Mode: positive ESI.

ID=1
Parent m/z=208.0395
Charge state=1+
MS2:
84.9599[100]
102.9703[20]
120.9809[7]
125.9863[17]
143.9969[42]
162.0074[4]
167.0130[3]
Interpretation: Probably not a sample metabolite as such: calcium adduct ion, CaC7H10N3O2+. Estimated probability 0.80. RT = 3.4 min

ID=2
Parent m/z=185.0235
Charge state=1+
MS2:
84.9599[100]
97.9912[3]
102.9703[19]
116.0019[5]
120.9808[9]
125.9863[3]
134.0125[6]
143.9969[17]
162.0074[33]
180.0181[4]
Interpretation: Probably not a sample metabolite as such: calcium adduct ion, CaC5H9N2O3+. Estimated probability 0.93. RT = 4.6 min

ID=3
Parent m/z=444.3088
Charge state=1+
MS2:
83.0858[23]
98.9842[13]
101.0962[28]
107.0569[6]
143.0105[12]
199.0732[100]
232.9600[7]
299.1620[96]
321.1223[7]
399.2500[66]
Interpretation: C20H47NO7P+; most likely C20H43O7P as [M+NH4]+. No structure assigned. Estimated probability 0.83. RT = 5.3 min.
Possible structures for C20H43O7P [M+NH4]+ (probability): CCCCCCOCCOP(=O)(OCCOCCCC)OCCOCCCC (in silico): 0.10; something else: 0.90
Annotated peaks: 83.0858: C6H11+; 98.9842: H4O4P+; 101.0962: C6H13O+; 143.0105: C2H8O5P+; 199.0732: C6H16O5P+; 299.1620: C12H28O6P+; 399.2500: C18H40O7P+ loss of C2H7N

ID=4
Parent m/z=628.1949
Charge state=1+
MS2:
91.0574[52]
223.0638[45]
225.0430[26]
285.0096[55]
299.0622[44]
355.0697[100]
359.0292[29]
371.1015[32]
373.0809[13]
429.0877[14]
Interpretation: Likely siloxane background ion. Estimated probability 0.95. RT = 5.4 min

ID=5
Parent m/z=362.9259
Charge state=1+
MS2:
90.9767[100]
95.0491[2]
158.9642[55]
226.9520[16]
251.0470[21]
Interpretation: Probably not a sample metabolite as such: salt cluster ion, C5H5O10Na6+. Estimated probability 0.94. RT = 5.5 min

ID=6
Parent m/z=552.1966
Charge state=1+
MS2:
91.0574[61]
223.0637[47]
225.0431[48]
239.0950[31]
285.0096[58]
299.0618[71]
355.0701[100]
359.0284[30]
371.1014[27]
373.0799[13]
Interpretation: Likely siloxane background ion. Estimated probability 0.95. RT = 5.6 min

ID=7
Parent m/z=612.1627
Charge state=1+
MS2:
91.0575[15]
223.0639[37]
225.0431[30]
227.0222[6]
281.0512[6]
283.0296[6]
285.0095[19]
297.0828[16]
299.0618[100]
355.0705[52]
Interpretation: Likely siloxane background ion. Estimated probability 0.95. RT = 5.6 min

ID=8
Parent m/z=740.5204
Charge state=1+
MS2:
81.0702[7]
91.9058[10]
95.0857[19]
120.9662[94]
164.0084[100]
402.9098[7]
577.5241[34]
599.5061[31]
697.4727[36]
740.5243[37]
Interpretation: Ion formula C39H76NNaO8P+; adduct and structure open. This ion alone may not settle the call. RT = 5.6 min

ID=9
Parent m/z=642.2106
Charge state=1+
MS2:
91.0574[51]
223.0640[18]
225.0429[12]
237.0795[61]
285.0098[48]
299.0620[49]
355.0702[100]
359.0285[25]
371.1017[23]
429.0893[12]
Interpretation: Likely siloxane background ion. Estimated probability 0.95. RT = 5.6 min

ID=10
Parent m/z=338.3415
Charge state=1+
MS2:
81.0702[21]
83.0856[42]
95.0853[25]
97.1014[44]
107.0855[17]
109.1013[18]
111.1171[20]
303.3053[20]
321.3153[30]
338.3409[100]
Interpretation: C22H44NO+; most likely C22H43NO as [M+H]+. No structure assigned. Likely class: Fatty Acyls. Estimated probability 0.96. RT = 5.6 min.
Annotated peaks: 81.0702: C6H9+; 83.0856: C6H11+; 95.0853: C7H11+; 97.1014: C7H13+; 107.0855: C8H11+; 109.1013: C8H13+; 111.1171: C8H15+; 303.3053: C22H39+ loss of H2O + NH3; 321.3153: C22H41O+ loss of NH3; 338.3409: precursor

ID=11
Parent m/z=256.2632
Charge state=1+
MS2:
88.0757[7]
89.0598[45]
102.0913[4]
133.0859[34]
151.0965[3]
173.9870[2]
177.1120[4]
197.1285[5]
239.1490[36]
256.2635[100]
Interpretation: Best ion formula, uncertain: C16H34NO+. Possibly formed in the source. Much of the strong signal is not assigned to this ion. RT = 5.6 min

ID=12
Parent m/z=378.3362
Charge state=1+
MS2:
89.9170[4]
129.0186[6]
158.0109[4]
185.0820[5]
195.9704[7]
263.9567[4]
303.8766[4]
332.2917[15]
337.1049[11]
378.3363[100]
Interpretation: Best ion formula, uncertain: C22H45NNaO2+. This ion alone may not settle the call. RT = 5.7 min

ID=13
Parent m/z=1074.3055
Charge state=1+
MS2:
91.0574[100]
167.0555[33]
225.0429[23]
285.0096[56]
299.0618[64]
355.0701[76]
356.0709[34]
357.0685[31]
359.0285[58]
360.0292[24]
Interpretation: Likely siloxane background ion. Estimated probability 0.95. RT = 5.7 min

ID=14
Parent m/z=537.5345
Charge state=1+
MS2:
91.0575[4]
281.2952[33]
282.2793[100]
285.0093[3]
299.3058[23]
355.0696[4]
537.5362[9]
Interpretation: [M+H]+ of C34H68N2O2; a weak lead is N-[2-(hexadecanoylamino)ethyl]hexadecanamide, CCCCCCCCCCCCCCCC(=O)NCCNC(=O)CCCCCCCCCCCCCCC or something close to it. Likely class: Fatty Acyls. Estimated probability 0.51. RT = 5.7 min.
Possible structures for C34H68N2O2 [M+H]+ (probability): N-[2-(hexadecanoylamino)ethyl]hexadecanamide, CCCCCCCCCCCCCCCC(=O)NCCNC(=O)CCCCCCCCCCCCCCC: 0.42; 2-hexyl-N-[2-(2-hexyldecanoylamino)ethyl]decanamide, CCCCCCCCC(CCCCCC)C(=O)NCCNC(=O)C(CCCCCC)CCCCCCCC: 0.04; something else: 0.54
Annotated peaks: 281.2952: C18H37N2+; 282.2793: C18H36NO+; 299.3058: C18H39N2O+; 537.5362: precursor

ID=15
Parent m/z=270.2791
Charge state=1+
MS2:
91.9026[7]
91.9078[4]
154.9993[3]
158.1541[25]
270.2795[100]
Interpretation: C17H36NO+; most likely C17H35NO as [M+H]+. No structure assigned. Estimated probability 0.72. RT = 5.7 min.
Annotated peaks: 158.1541: C9H20NO+; 270.2795: precursor

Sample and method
Acquired on: Q Exactive
Run type: blank
Data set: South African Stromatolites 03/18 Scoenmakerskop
